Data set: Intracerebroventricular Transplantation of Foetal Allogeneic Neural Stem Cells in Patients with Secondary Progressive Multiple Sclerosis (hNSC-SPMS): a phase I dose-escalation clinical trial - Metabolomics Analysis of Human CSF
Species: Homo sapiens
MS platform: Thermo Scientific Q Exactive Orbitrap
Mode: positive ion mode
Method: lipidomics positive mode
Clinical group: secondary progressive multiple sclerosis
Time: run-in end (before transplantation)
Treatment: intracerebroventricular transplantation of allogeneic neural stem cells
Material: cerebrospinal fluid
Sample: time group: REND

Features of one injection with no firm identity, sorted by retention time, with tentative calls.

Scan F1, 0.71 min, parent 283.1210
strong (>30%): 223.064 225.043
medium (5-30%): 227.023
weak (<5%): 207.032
Reads as siloxane background ion. (p = 0.95)

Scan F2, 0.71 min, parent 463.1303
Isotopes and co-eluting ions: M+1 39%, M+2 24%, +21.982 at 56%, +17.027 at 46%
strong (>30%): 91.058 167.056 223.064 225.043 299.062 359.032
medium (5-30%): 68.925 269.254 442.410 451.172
Tentative composition C23H22F3N2O3S+. Likely class: Organooxygen compounds. (p = 0.90).
Peak assignments: 91.058 = C4H11S+; 359.032 = C17H9F2N2O3S+

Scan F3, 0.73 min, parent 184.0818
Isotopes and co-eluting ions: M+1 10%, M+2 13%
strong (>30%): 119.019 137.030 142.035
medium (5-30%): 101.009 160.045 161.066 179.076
Reads as magnesium adduct ion (MgC7H14NO3+). (p = 0.67)

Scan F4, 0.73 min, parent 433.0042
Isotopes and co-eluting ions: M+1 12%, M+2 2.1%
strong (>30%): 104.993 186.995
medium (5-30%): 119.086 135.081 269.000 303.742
Reads as salt cluster ion (C10H15O10Na6+). (p = 0.87)

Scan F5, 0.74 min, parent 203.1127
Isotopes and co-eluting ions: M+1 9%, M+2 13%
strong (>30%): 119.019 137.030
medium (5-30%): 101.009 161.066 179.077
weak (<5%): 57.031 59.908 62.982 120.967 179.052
Reads as magnesium adduct ion (MgC8H19O4+). (p = 0.80)

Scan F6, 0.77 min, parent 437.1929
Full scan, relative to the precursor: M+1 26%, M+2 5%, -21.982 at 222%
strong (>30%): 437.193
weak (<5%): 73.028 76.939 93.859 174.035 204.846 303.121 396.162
Tentative composition C24H30NaO6+. A better scan would help confirm this.

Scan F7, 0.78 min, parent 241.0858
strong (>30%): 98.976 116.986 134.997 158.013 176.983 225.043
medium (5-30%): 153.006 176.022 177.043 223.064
Reads as calcium adduct ion (CaC9H17N2O3+). (p = 0.76) The spectrum may be mixed.

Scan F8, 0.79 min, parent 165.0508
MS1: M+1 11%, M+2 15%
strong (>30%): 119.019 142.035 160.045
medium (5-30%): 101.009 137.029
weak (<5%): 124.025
Reads as magnesium adduct ion (MgC6H9N2O2+). (p = 0.76)

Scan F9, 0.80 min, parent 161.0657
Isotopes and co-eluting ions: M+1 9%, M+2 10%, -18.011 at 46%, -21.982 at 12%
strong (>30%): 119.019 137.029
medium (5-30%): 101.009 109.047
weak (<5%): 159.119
Reads as magnesium adduct ion (MgC5H13O4+). (p = 0.81)

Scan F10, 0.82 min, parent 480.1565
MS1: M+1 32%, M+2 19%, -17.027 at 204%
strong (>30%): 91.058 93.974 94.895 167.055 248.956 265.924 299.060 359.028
Reads as siloxane background ion. (p = 0.95)

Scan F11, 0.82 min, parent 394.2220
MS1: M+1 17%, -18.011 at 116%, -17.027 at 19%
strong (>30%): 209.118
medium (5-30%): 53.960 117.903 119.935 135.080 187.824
[M+NH4]+ of C21H28O6, probably Bisphenol A bis(2,3-dihydroxypropyl) ether, CC(C)(c1ccc(OCC(O)CO)cc1)c1ccc(OCC(O)CO)cc1. Likely class: Benzene and substituted derivatives. (p = 0.84).
Structure candidates for C21H28O6 [M+NH4]+, most likely first: Bisphenol A bis(2,3-dihydroxypropyl) ether, CC(C)(c1ccc(OCC(O)CO)cc1)c1ccc(OCC(O)CO)cc1 (84%); not listed (16%)
Peak assignments: 135.080 = C9H11O+; 209.118 = C12H17O3+ (*C(C)(C)c1ccc(OCC(O)CO)cc1)

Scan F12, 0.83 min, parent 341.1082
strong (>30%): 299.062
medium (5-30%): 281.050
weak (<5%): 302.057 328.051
Reads as siloxane background ion. (p = 0.95)

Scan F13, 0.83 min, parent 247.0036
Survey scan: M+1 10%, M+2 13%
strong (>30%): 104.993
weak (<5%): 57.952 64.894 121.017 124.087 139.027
Ranked ion formulas (unconfirmed): C7H7N2O6S+ (72% of fragment height).

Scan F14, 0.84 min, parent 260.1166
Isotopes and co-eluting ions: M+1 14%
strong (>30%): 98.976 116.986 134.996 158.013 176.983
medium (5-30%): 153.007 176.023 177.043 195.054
Reads as calcium adduct ion (CaC10H22NO4+). (p = 0.93)

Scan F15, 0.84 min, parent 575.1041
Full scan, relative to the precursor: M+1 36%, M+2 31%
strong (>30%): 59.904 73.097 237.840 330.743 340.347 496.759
Reads as inorganic or metal-containing ion. (p = 0.65)

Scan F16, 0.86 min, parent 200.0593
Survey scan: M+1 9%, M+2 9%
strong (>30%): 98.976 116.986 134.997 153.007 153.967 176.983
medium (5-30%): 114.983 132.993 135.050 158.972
Reads as calcium adduct ion (CaC8H13N2Na+). (p = 0.68)

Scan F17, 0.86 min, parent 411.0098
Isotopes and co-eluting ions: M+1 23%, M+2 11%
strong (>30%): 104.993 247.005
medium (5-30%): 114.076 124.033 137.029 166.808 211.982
Ranked ion formulas (unconfirmed): C10H13N4O10P2+ (80% of fragment height).

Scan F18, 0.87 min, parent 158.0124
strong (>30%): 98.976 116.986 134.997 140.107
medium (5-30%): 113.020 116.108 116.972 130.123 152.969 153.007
Reads as inorganic or metal-containing ion. (p = 0.80) The spectrum may be mixed.

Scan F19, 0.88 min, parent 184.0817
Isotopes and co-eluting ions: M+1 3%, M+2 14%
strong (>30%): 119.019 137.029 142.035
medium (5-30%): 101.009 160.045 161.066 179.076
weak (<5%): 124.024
Reads as magnesium adduct ion (MgC7H14NO3+). (p = 0.67)

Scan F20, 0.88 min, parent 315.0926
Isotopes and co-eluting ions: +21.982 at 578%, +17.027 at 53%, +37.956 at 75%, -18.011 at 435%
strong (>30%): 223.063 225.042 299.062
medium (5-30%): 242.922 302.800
Reads as siloxane background ion. A better scan would help confirm this. (p = 0.93)

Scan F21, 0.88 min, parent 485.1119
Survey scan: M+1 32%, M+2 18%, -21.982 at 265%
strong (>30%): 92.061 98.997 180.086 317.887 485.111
Tentative composition C23H21F3N2NaO3S+. Another ion of the same compound would help confirm this.

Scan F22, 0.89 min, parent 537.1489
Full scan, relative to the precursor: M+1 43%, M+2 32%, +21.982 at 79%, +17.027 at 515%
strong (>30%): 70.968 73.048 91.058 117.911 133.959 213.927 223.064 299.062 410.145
Reads as siloxane background ion. A better scan would help confirm this. (p = 0.93)

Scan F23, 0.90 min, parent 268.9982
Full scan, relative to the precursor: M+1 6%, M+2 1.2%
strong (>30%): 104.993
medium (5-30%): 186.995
Reads as salt cluster ion (C6H9O6Na4+). A better scan would help confirm this. (p = 0.95)

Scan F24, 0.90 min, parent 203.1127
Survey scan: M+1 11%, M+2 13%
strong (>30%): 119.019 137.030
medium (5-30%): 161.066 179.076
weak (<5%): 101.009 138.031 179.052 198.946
Reads as magnesium adduct ion (MgC8H19O4+). (p = 0.80)

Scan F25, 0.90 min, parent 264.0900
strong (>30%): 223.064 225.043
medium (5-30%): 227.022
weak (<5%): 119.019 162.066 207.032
Reads as siloxane background ion. (p = 0.95)

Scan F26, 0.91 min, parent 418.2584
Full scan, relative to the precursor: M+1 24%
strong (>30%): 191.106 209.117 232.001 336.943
Tentative composition C24H36NO5+. A better scan would help confirm this. (p = 0.86).
Peak assignments: 191.106 = C12H15O2+; 209.117 = C12H17O3+

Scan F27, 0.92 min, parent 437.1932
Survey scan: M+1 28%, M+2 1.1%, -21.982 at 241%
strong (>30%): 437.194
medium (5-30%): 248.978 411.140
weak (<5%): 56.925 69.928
Tentative composition C24H30NaO6+. A better scan would help confirm this.

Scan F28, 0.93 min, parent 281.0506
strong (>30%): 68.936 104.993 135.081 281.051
Reads as siloxane background ion. A better scan would help confirm this. (p = 0.93)

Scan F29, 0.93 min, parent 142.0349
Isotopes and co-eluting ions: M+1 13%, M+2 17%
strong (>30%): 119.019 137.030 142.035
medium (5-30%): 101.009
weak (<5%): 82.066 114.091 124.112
Reads as magnesium adduct ion (MgC4H8NO3+). A better scan would help confirm this. (p = 0.93)

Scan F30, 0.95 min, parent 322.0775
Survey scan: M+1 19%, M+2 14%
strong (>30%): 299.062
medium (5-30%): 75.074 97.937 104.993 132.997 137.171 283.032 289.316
Reads as siloxane background ion. (p = 0.95)

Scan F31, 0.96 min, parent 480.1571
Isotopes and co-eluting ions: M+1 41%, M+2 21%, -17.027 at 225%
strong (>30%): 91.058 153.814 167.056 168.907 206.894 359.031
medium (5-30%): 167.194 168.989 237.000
Tentative composition C23H25F3N3O3S+. A better scan would help confirm this. (p = 0.72).
Peak assignments: 91.058 = C4H11S+; 168.989 = C3H3F2N2O2S+

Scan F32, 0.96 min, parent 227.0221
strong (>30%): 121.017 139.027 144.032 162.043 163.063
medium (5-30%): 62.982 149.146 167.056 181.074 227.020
Ranked ion formulas (unconfirmed): C9H8ClN2O3+ (48% of fragment height). The spectrum may be mixed.

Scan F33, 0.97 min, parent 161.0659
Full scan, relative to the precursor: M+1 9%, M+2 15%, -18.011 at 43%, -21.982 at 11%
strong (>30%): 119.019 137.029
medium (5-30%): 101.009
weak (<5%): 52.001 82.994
Reads as magnesium adduct ion (MgC5H13O4+). (p = 0.81)

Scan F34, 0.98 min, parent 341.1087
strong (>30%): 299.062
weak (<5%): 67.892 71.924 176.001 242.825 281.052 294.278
Reads as siloxane background ion. A better scan would help confirm this. (p = 0.93)
